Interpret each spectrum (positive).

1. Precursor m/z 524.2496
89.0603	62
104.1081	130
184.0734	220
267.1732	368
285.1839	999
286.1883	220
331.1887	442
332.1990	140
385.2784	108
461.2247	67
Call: C26H38NO10+; most likely C26H34O10 as [M+NH4]+. No structure assigned. (p = 0.85). Retention 251 s.
Peak formulas, by exact mass: m/z 89.0603 C4H9O2+ | m/z 184.0734 C9H12O4+• | m/z 267.1732 C19H23O+ | m/z 285.1839 C19H25O2+ | m/z 331.1887 C20H27O4+ | m/z 332.1990 C23H26NO+

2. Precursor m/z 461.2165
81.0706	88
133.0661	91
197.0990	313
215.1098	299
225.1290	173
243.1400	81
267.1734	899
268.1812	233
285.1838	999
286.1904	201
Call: Losses from the precursor: C6H8O6 to 285.1838. By mass alone: 81.0706 C6H9+. Formula: undetermined. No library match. Retention 251 s.

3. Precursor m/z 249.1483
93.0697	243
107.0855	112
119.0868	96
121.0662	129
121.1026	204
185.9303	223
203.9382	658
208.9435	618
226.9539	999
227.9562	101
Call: The ion is C15H21O3+. This scan alone may not settle the call. Much of the strong signal is not assigned to this ion. Retention 251 s.

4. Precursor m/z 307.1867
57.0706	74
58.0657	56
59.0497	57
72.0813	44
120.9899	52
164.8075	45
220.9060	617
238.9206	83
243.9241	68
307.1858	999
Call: By mass alone: 72.0813 C4H10N+, 59.0497 C3H7O+, 58.0657 C3H8N+, 57.0706 C4H9+. Formula: undetermined. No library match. Retention 252 s.

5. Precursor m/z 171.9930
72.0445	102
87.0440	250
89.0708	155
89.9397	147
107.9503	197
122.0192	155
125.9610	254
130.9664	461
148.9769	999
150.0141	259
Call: Reads as inorganic or metal-containing ion. (p = 0.80). Retention 253 s.

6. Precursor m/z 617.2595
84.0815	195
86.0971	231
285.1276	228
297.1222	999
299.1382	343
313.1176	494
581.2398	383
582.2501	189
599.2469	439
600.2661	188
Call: Losses from the precursor: H2O to 599.2469, 2 H2O to 581.2398. Formula candidates: C32H40F2N2O6P+ 0.88; C33H37N4O8+ 0.12. Top candidate: [M+H]+ of C32H39F2N2O6P. Under C32H40F2N2O6P+: fragments: 599.2469 C32H38F2N2O5P+, 581.2398 C32H36F2N2O4P+, 86.0971 C5H12N+, 84.0815 C5H10N+. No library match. Retention 253 s.

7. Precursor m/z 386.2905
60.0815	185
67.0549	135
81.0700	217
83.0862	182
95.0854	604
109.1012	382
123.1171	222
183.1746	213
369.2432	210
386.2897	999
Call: C21H40NO5+; most likely C21H39NO5 as [M+H]+. No structure assigned. (p = 0.80). Retention 254 s.
Peak formulas, by exact mass: m/z 60.0815 C3H10N+ | m/z 67.0549 C5H7+ | m/z 81.0700 C6H9+ | m/z 83.0862 C6H11+ | m/z 95.0854 C7H11+ | m/z 109.1012 C8H13+ | m/z 123.1171 C9H15+ | m/z 183.1746 C12H23O+ | m/z 386.2897 C21H40NO5+ (precursor)

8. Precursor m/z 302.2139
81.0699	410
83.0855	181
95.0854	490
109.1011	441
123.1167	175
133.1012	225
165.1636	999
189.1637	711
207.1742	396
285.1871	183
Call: Tentative composition C16H32NO2S+. (p = 0.81). Retention 255 s.
Peak formulas, by exact mass: m/z 81.0699 C6H9+ | m/z 83.0855 C6H11+ | m/z 95.0854 C7H11+ | m/z 109.1011 C8H13+ | m/z 123.1167 C9H15+ | m/z 133.1012 C10H13+ | m/z 165.1636 C12H21+ | m/z 189.1637 C14H21+ | m/z 207.1742 C14H23O+ | m/z 285.1871 C16H29O2S+

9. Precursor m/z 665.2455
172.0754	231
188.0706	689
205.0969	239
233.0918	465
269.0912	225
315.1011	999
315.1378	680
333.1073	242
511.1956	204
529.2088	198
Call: Formula: undetermined. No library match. Retention 256 s.

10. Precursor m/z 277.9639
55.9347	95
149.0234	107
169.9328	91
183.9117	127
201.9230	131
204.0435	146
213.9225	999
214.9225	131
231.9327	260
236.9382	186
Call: Reads as inorganic or metal-containing ion. (p = 0.80). Retention 257 s.

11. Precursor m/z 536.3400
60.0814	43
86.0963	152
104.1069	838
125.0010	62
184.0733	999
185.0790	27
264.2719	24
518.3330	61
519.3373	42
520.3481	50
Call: By mass alone: 104.1069 C5H14NO+, 86.0963 C5H12N+. Commonly read as 104.1069 (choline), though other structures fit. Formula: undetermined. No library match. Retention 257 s.

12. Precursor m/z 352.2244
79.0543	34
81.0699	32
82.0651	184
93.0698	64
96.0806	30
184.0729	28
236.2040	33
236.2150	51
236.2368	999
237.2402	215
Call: The ion is C16H35NO5P+. Retention 257 s.

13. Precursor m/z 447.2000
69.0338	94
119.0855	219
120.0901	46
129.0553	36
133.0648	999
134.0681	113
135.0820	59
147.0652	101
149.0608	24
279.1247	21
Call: C24H31O8+; most likely C24H30O8 as [M+H]+. No structure assigned. (p = 0.88). Retention 258 s.
Peak formulas, by exact mass: m/z 69.0338 C4H5O+ | m/z 119.0855 C9H11+ | m/z 133.0648 C9H9O+ | m/z 147.0652 C6H11O4+

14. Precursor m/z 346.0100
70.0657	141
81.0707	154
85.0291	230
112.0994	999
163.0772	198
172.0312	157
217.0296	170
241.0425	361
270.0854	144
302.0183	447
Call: Probably not a sample metabolite as such: iron adduct ion, FeC10H14N2O8+. This scan alone may not settle the call. (p = 0.70). Retention 258 s.

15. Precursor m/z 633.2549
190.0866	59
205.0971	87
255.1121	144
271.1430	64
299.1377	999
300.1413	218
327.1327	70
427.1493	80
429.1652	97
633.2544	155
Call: Tentative composition C33H37N4O9+. (p = 0.66). Retention 258 s.
Peak formulas, by exact mass: m/z 190.0866 C11H12NO2+ | m/z 205.0971 C11H13N2O2+ | m/z 255.1121 C15H15N2O2+ | m/z 271.1430 C16H19N2O2+ | m/z 299.1377 C17H19N2O3+ | m/z 327.1327 C18H19N2O4+ | m/z 427.1493 C22H23N2O7+ | m/z 429.1652 C22H25N2O7+ | m/z 633.2544 C33H37N4O9+ (precursor)

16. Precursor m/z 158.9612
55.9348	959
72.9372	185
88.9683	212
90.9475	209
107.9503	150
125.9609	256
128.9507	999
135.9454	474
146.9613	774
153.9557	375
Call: Reads as inorganic or metal-containing ion. (p = 0.80). Retention 259 s.

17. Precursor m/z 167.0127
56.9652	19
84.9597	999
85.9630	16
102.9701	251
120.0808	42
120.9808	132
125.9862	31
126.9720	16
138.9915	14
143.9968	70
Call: Reads as inorganic or metal-containing ion. (p = 0.80). Retention 261 s.

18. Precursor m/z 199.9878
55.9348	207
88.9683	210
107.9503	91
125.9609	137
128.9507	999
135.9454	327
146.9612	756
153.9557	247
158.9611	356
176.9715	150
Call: Reads as inorganic or metal-containing ion. (p = 0.80). Retention 262 s.

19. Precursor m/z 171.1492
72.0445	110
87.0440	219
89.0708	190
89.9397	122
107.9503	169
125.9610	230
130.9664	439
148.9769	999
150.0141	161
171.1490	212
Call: Tentative composition C9H19N2O+. Much of the strong signal is not assigned to this ion. Retention 263 s.

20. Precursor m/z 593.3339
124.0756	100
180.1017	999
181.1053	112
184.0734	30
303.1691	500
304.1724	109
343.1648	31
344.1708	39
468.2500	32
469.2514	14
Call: [M+H]+ of C33H44N4O6; best candidate, uncertain: Urobilinogen, CCC1=C(C)C(Cc2[nH]c(Cc3[nH]c(CC4NC(=O)C(C)=C4CC)c(C)c3CCC(=O)O)c(CCC(=O)O)c2C)NC1=O. Likely class: Tetrapyrroles and derivatives. (p = 0.65). Retention 266 s.
Peak formulas, by exact mass: m/z 124.0756 C7H10NO+ | m/z 180.1017 C10H14NO2+ | m/z 303.1691 C17H23N2O3+
Possible structures for C33H44N4O6 [M+H]+ (probability): Urobilinogen, CCC1=C(C)C(Cc2[nH]c(Cc3[nH]c(CC4NC(=O)C(C)=C4CC)c(C)c3CCC(=O)O)c(CCC(=O)O)c2C)NC1=O (0.65) | CCC1=C(C)C(Cc2[nH]c(Cc3[nH]c(CC4NC(=O)C(CC)=C4C)c(C)c3CCC(=O)O)c(CCC(=O)O)c2C)NC1=O (0.06) | something else (0.29)

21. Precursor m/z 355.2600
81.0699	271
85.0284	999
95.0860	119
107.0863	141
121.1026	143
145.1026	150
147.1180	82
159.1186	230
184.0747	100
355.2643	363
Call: Tentative composition C24H35O2+. (p = 0.74). Retention 267 s.
Peak formulas, by exact mass: m/z 81.0699 C6H9+ | m/z 85.0284 C4H5O2+ | m/z 95.0860 C7H11+ | m/z 107.0863 C8H11+ | m/z 355.2643 C24H35O2+ (precursor)

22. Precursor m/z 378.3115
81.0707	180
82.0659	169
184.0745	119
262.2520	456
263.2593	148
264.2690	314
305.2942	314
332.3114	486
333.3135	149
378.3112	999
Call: By mass alone: 82.0659 C5H8N+, 81.0707 C6H9+. Formula: undetermined. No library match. Retention 267 s.

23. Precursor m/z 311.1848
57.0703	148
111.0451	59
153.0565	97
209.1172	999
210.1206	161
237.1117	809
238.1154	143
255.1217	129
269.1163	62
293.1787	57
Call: C17H27O5+; most likely C17H26O5 as [M+H]+. No structure assigned. (p = 0.80). Retention 267 s.
Peak formulas, by exact mass: m/z 57.0703 C4H9+ | m/z 209.1172 C12H17O3+ | m/z 237.1117 C13H17O4+ | m/z 255.1217 C13H19O5+

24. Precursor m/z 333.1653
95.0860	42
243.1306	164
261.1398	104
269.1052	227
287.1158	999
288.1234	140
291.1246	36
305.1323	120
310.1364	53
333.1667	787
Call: Tentative composition C17H26NaO5+. This ion alone may not settle the call. Much of the strong signal is not assigned to this ion. Retention 268 s.

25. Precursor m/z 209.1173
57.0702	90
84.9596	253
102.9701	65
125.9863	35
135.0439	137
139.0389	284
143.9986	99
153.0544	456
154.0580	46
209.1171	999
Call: Tentative composition C12H17O3+. Possibly formed in the source. (p = 0.72). Retention 268 s.
Peak formulas, by exact mass: m/z 57.0702 C4H9+ | m/z 135.0439 C8H7O2+ | m/z 139.0389 C7H7O3+ | m/z 153.0544 C8H9O3+ | m/z 209.1171 C12H17O3+ (precursor)

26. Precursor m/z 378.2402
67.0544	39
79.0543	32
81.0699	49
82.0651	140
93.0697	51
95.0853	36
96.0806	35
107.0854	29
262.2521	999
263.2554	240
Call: The ion is C18H37NO5P+. Retention 269 s.

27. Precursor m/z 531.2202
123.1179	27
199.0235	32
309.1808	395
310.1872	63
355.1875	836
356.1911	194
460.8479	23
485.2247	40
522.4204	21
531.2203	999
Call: C26H36NaO10+; most likely C26H36O10 as [M+Na]+. No structure assigned. (p = 0.89). Retention 270 s.
Peak formulas, by exact mass: m/z 309.1808 C19H26NaO2+ | m/z 355.1875 C20H28NaO4+ | m/z 531.2203 C26H36NaO10+ (precursor)

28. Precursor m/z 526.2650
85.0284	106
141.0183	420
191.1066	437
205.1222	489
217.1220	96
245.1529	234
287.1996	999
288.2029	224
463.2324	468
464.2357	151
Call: C26H40NO10+; most likely C26H36O10 as [M+NH4]+. No structure assigned. (p = 0.88). Retention 270 s.
Peak formulas, by exact mass: m/z 85.0284 C4H5O2+ | m/z 141.0183 C6H5O4+ | m/z 191.1066 C12H15O2+ | m/z 205.1222 C13H17O2+ | m/z 217.1220 C14H17O2+ | m/z 245.1529 C16H21O2+ | m/z 287.1996 C19H27O2+ | m/z 463.2324 C25H35O8+

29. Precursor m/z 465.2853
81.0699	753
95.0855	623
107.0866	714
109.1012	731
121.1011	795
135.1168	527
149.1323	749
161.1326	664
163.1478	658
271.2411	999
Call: By mass alone: 163.1478 C12H19+, 161.1326 C12H17+, 149.1323 C11H17+, 135.1168 C10H15+, 121.1011 C9H13+, 109.1012 C8H13+, 95.0855 C7H11+, 81.0699 C6H9+. Formula: undetermined. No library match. Retention 273 s.

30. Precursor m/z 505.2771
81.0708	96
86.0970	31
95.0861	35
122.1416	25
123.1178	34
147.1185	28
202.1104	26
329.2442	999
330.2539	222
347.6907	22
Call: C26H42NaO8+; most likely C26H42O8 as [M+Na]+. No structure assigned. (p = 0.87). Retention 273 s.
Peak formulas, by exact mass: m/z 81.0708 C6H9+ | m/z 329.2442 C20H34NaO2+

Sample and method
Organism: Homo sapiens
Mass spectrometer: Q Exactive
Preparation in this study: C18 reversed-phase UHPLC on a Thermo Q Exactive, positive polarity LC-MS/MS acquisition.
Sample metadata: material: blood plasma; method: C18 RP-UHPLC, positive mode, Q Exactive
Project: ONR HumanStudy
Repository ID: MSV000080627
